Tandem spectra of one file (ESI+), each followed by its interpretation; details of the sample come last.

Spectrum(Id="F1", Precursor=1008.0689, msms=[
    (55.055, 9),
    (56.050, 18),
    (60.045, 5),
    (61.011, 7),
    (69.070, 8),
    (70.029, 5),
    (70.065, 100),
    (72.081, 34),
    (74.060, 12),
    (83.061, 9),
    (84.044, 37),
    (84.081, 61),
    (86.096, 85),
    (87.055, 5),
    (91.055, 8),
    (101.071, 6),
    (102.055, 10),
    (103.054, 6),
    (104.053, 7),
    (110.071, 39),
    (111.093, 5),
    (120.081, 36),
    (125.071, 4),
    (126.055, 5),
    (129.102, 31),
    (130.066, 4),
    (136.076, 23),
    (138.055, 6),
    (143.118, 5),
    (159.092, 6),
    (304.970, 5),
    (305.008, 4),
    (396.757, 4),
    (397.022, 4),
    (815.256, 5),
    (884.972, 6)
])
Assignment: Low-mass fragments fit 159.092 C10H11N2+, 138.055 C7H8NO2+, 136.076 C8H10NO+, 129.102 C6H13N2O+, 126.055 C6H8NO2+, 120.081 C8H10N+, 110.071 C5H8N3+, 103.054 C8H7+, 102.055 C4H8NO2+, 101.071 C4H9N2O+, 91.055 C7H7+, 87.055 C3H7N2O+, 86.096 C5H12N+, 84.081 C5H10N+, 84.044 C4H6NO+, 83.061 C4H7N2+, 74.060 C3H8NO+, 72.081 C4H10N+, 70.065 C4H8N+, 69.070 C5H9+, 56.050 C3H6N+, 55.055 C4H7+. Commonly read as 136.076 (tyrosine immonium), 120.081 (phenylalanine immonium), 110.071 (histidine immonium), though other structures fit. Elutes at 5.1 min.

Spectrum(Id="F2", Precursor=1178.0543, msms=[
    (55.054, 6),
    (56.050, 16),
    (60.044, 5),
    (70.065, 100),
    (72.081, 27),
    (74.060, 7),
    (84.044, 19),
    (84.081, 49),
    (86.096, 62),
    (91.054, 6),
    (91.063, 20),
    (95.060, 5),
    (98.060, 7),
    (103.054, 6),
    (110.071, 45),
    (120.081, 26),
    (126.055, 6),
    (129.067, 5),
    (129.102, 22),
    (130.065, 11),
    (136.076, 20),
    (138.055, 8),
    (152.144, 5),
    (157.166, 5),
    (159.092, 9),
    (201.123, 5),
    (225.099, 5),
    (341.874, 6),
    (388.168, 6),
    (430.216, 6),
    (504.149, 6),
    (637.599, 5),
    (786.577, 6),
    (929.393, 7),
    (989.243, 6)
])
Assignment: Low-mass fragments fit 159.092 C10H11N2+, 138.055 C7H8NO2+, 136.076 C8H10NO+, 130.065 C9H8N+, 129.102 C6H13N2O+, 126.055 C6H8NO2+, 120.081 C8H10N+, 110.071 C5H8N3+, 103.054 C8H7+, 98.060 C5H8NO+, 91.054 C7H7+, 86.096 C5H12N+, 84.081 C5H10N+, 84.044 C4H6NO+, 74.060 C3H8NO+, 72.081 C4H10N+, 70.065 C4H8N+, 56.050 C3H6N+, 55.054 C4H7+. Commonly read as 136.076 (tyrosine immonium), 120.081 (phenylalanine immonium), 110.071 (histidine immonium), though other structures fit. Elutes at 5.1 min.

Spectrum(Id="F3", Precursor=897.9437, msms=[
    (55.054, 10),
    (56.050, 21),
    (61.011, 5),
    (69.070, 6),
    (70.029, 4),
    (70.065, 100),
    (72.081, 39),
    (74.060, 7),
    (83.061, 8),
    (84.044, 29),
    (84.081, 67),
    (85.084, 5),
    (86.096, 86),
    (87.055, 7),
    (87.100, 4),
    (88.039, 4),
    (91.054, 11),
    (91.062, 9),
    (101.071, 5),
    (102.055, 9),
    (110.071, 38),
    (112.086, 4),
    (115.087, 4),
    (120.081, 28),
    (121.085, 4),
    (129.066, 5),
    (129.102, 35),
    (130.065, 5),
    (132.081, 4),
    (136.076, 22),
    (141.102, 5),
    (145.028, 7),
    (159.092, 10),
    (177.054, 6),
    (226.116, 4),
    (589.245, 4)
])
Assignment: Low-mass fragments fit 159.092 C10H11N2+, 136.076 C8H10NO+, 130.065 C9H8N+, 129.102 C6H13N2O+, 129.066 C5H9N2O2+, 120.081 C8H10N+, 110.071 C5H8N3+, 102.055 C4H8NO2+, 91.054 C7H7+, 87.055 C3H7N2O+, 86.096 C5H12N+, 84.081 C5H10N+, 84.044 C4H6NO+, 83.061 C4H7N2+, 74.060 C3H8NO+, 72.081 C4H10N+, 70.065 C4H8N+, 69.070 C5H9+, 56.050 C3H6N+, 55.054 C4H7+. Commonly read as 136.076 (tyrosine immonium), 120.081 (phenylalanine immonium), 110.071 (histidine immonium), though other structures fit. Elutes at 5.1 min.

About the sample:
Species: Mus musculus
Mass spectrometer: Q Exactive
Sample metadata: extract: 70% methanol; material: cecum
Dataset: BAAT knockout mouse metabolome
Keywords: Mouse, bile acid, BAAT
